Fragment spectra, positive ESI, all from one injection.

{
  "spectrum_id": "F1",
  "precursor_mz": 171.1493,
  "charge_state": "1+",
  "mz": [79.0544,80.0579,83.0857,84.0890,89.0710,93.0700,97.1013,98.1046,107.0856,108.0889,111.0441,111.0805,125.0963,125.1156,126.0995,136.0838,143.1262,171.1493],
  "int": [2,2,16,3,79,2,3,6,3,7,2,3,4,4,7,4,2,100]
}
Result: Ion C9H19N2O+, likely [M+H]+ of C9H18N2O; structure open. Retention 5.5 min.
Peaks: 83.0857 = C6H11+ (loss of C3H8N2O) | 89.0710 = C3H9N2O+ (loss of C6H10) | 125.0963 = C8H13O+ (loss of CH6N2) | 171.1493 = C9H19N2O+ precursor
Ranked candidates for C9H18N2O [M+H]+: 2-amino-N-cyclohexylpropanamide, CC(N)C(=O)NC1CCCCC1: 7% | 2-(methylamino)-N-(1-methylcyclopentyl)acetamide, CNCC(=O)NC1(C)CCCC1: 4% | 1-Cyclohexyl-3-ethylurea, CCNC(=O)NC1CCCCC1: 4% | not listed: 85%

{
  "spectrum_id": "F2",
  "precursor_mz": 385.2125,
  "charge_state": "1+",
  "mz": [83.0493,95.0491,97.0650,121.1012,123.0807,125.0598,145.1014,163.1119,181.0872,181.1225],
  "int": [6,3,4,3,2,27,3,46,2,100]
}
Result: Ion formula probably C22H29N2O4+. The call may need more than this one scan. Retention 5.5 min.
Peaks: 83.0493 = C5H7O+ | 125.0598 = C7H9O2+ | 163.1119 = C11H15O+ | 181.1225 = C11H17O2+

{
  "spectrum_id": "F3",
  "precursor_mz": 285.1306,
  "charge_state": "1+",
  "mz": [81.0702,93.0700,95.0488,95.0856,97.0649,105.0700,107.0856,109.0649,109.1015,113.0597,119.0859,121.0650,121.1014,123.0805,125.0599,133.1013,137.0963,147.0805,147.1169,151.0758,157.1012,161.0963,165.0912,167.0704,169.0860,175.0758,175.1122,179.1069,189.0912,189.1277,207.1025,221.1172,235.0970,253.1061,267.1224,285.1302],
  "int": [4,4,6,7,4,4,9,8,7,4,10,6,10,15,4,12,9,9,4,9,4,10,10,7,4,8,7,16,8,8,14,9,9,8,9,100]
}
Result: Fragments with one fitting formula: 157.1012 C12H13+, 147.1169 C11H15+, 133.1013 C10H13+, 123.0805 C8H11O+, 121.1014 C9H13+, 121.0650 C8H9O+, 119.0859 C9H11+, 113.0597 C6H9O2+, 109.1015 C8H13+, 109.0649 C7H9O+, 107.0856 C8H11+, 105.0700 C8H9+, 97.0649 C6H9O+, 95.0856 C7H11+, 95.0488 C6H7O+, 93.0700 C7H9+, 81.0702 C6H9+. No formula scored well. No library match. Retention 5.6 min.

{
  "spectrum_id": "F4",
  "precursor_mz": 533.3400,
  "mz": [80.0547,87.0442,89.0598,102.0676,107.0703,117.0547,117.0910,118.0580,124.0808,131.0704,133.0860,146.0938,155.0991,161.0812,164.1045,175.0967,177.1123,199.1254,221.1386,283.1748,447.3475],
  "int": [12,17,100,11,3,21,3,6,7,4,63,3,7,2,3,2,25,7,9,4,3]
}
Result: Fragments with one fitting formula: 133.0860 C6H13O3+, 117.0547 C5H9O3+, 89.0598 C4H9O2+, 87.0442 C4H7O2+. Often a marker: 133.0860 (polyethylene glycol unit), 89.0598 (polyethylene glycol unit); isomers are possible. No formula scored well. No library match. Retention 5.6 min.

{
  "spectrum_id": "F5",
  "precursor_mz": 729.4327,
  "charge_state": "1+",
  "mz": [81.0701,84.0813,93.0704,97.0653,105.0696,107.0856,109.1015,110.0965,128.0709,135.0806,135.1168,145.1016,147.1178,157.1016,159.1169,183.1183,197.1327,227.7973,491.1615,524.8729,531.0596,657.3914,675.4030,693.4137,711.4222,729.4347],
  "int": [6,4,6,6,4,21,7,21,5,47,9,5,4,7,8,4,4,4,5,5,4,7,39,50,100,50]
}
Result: Ion C40H61N2O10+, likely [M+H]+ of C40H60N2O10; structure open. Retention 5.6 min.
Peaks: 81.0701 = C6H9+ | 84.0813 = C5H10N+ | 93.0704 = C7H9+ | 97.0653 = C6H9O+ | 105.0696 = C8H9+ | 107.0856 = C8H11+ | 109.1015 = C8H13+ | 110.0965 = C7H12N+ | 128.0709 = C6H10NO2+ | 135.0806 = C9H11O+ | 135.1168 = C10H15+ | 145.1016 = C11H13+ | 157.1016 = C12H13+ | 159.1169 = C12H15+ | 197.1327 = C15H17+ | 657.3914 = C40H53N2O6+ (loss of H8O4) | 675.4030 = C40H55N2O7+ (loss of 3 H2O) | 693.4137 = C40H57N2O8+ (loss of 2 H2O) | 711.4222 = C40H59N2O9+ (loss of H2O) | 729.4347 = C40H61N2O10+ precursor

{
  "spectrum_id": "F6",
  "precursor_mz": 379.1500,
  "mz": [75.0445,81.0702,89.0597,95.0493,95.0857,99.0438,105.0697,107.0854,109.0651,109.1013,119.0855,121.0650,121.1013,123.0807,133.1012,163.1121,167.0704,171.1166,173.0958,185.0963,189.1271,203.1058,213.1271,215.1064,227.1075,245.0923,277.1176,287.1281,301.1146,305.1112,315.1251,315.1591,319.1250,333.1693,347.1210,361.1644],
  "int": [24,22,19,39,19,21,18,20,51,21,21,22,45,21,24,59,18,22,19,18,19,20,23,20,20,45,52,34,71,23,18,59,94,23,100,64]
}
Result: Ion C18H23N2O7+, likely [M+H]+ of C18H22N2O7; structure open. This scan alone may not settle the call. Retention 5.6 min.
Peaks: 75.0445 = C3H7O2+ | 81.0702 = C6H9+ | 89.0597 = C4H9O2+ | 95.0493 = C6H7O+ | 95.0857 = C7H11+ | 99.0438 = C5H7O2+ | 105.0697 = C8H9+ | 107.0854 = C8H11+ | 109.0651 = C7H9O+ | 109.1013 = C8H13+ | 119.0855 = C9H11+ | 121.0650 = C8H9O+ | 121.1013 = C9H13+ | 123.0807 = C8H11O+ | 133.1012 = C10H13+ | 163.1121 = C11H15O+ | 167.0704 = C9H11O3+ | 171.1166 = C13H15+ | 173.0958 = C12H13O+ | 185.0963 = C13H13O+ | 189.1271 = C13H17O+ | 213.1271 = C15H17O+ | 215.1064 = C14H15O2+ | 227.1075 = C15H15O2+ | 245.0923 = C13H13N2O3+ | 287.1281 = C17H19O4+ (loss of CH4N2O3)

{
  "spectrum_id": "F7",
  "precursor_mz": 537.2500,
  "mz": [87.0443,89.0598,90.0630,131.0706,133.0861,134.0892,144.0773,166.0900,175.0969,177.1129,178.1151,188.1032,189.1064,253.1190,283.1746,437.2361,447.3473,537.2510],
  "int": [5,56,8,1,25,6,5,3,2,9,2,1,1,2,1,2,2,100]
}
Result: Ion formula probably C22H42NaO13+. This ion alone may not settle the call. Retention 5.6 min.
Peaks: 87.0443 = C4H7O2+ | 89.0598 = C4H9O2+ | 133.0861 = C6H13O3+ | 177.1129 = C8H17O4+ | 537.2510 = C22H42NaO13+ precursor

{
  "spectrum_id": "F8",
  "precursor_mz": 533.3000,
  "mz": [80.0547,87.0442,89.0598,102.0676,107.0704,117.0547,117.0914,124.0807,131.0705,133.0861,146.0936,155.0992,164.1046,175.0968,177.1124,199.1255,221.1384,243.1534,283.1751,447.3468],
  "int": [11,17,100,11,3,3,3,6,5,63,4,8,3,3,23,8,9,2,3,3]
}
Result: [M+NH4]+ of C22H42O13; a weak lead is COC(=O)COCCOCCOCCOCCOCCOCCOCCOCCOCC(=O)OC or something close to it. What was isolated is the M+1 isotope of that ion. Retention 5.6 min.

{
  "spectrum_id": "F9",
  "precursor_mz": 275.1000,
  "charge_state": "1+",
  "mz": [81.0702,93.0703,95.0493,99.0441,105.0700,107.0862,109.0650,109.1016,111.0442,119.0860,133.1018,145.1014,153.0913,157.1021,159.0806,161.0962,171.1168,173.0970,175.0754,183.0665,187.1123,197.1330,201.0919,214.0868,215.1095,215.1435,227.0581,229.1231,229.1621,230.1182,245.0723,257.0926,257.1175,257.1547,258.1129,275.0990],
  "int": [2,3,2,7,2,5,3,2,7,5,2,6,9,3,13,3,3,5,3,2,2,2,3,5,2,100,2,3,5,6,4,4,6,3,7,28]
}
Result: Ion formula C12H16N2NaO4+; adduct and structure open. This ion alone may not settle the call. Retention 5.7 min.

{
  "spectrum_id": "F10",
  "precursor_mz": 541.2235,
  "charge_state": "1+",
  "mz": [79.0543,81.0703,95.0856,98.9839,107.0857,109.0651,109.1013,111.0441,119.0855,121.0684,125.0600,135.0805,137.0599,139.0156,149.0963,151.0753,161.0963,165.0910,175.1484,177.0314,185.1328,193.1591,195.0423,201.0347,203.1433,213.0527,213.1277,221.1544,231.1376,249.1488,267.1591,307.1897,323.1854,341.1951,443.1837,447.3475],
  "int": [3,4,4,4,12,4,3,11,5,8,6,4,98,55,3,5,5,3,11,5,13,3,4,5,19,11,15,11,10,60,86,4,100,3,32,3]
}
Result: Fragments with one fitting formula: 137.0599 C8H9O2+, 125.0600 C7H9O2+, 111.0441 C6H7O2+, 107.0857 C8H11+. No formula scored well. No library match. Retention 5.7 min.

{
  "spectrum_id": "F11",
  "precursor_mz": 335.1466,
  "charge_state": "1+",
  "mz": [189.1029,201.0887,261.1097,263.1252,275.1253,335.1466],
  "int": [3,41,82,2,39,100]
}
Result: Ion C16H24NaO6+, likely [M+Na]+ of C16H24O6; structure open. Retention 5.7 min.
Peaks: 201.0887 = C11H14NaO2+ | 261.1097 = C13H18NaO4+ (loss of C3H6O2) | 275.1253 = C14H20NaO4+ (loss of C2H4O2) | 335.1466 = C16H24NaO6+ precursor

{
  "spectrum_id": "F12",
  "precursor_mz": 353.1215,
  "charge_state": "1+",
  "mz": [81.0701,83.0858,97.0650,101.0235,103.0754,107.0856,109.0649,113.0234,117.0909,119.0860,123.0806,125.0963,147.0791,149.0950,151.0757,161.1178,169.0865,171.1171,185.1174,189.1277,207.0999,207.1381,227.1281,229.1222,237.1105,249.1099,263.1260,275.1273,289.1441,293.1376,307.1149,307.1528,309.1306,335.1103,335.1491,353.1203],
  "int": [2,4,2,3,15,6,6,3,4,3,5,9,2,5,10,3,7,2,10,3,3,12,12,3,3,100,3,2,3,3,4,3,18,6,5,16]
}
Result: Ion formula probably C15H22NaO8+. Retention 5.7 min.
Peaks: 103.0754 = C5H11O2+ | 107.0856 = C8H11+ | 109.0649 = C7H9O+ | 123.0806 = C8H11O+ | 125.0963 = C8H13O+ | 151.0757 = C9H11O2+ | 169.0865 = C9H13O3+ | 185.1174 = C10H17O3+ | 207.1381 = C13H19O2+ | 227.1281 = C12H19O4+ | 249.1099 = C12H18NaO4+ | 309.1306 = C14H22NaO6+ (loss of CO2) | 335.1103 = C15H20NaO7+ (loss of H2O) | 353.1203 = C15H22NaO8+ precursor

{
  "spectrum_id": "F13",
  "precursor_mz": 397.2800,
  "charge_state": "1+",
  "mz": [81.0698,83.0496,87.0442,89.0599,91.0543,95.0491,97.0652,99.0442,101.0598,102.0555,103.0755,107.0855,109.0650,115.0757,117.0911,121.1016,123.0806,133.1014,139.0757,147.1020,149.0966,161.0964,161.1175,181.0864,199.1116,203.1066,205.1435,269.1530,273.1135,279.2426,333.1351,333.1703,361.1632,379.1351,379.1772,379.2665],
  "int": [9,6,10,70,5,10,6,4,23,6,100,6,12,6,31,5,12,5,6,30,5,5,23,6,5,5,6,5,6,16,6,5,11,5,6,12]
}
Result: Ion C19H41O8+, likely [M+H]+ of C19H40O8; structure open. Retention 5.8 min.
Peaks: 81.0698 = C6H9+ | 83.0496 = C5H7O+ | 87.0442 = C4H7O2+ | 89.0599 = C4H9O2+ | 91.0543 = C7H7+ | 95.0491 = C6H7O+ | 97.0652 = C6H9O+ | 99.0442 = C5H7O2+ | 101.0598 = C5H9O2+ | 103.0755 = C5H11O2+ | 107.0855 = C8H11+ | 109.0650 = C7H9O+ | 115.0757 = C6H11O2+ | 117.0911 = C6H13O2+ | 121.1016 = C9H13+ | 123.0806 = C8H11O+ | 133.1014 = C10H13+ | 139.0757 = C8H11O2+ | 147.1020 = C7H15O3+ | 149.0966 = C10H13O+ | 161.0964 = C11H13O+ | 161.1175 = C8H17O3+ | 181.0864 = C10H13O3+ | 199.1116 = C14H15O+ | 203.1066 = C13H15O2+ | 205.1435 = C10H21O4+

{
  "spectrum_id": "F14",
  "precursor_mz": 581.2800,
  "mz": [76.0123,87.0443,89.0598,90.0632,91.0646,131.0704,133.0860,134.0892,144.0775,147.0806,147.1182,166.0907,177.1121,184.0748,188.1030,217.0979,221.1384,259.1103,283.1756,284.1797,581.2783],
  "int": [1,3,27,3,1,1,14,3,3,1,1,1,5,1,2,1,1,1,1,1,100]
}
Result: Ion formula probably C26H45O14+. Retention 5.8 min.
Peaks: 87.0443 = C4H7O2+ | 89.0598 = C4H9O2+ | 133.0860 = C6H13O3+ | 177.1121 = C8H17O4+ | 581.2783 = C26H45O14+ precursor
Ranked candidates for C26H44O14 [M+H]+: COC(=O)c1cc(OCCOCCOCCO)c(OCCOCCOCCO)c(OCCOCCOCCO)c1: 20% | not listed: 80%

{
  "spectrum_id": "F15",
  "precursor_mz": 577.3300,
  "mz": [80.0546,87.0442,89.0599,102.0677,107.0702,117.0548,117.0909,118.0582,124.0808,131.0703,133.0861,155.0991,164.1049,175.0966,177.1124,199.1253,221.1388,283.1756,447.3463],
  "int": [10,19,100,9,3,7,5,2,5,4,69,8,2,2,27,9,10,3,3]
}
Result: Fragments with one fitting formula: 133.0861 C6H13O3+, 117.0548 C5H9O3+, 89.0599 C4H9O2+, 87.0442 C4H7O2+. Often a marker: 133.0861 (polyethylene glycol unit), 89.0599 (polyethylene glycol unit); isomers are possible. Formula candidates: C32H50O7P+ (89% of fragment height). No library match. Retention 5.8 min.

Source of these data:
Source: Pseudo-nitzschia galaxiae
Instrument: Q-Exactive
Material: culture dissolved organic matter
Extract: unfiltered
Dataset: Pseudonitzschia Metabolomes
Keywords: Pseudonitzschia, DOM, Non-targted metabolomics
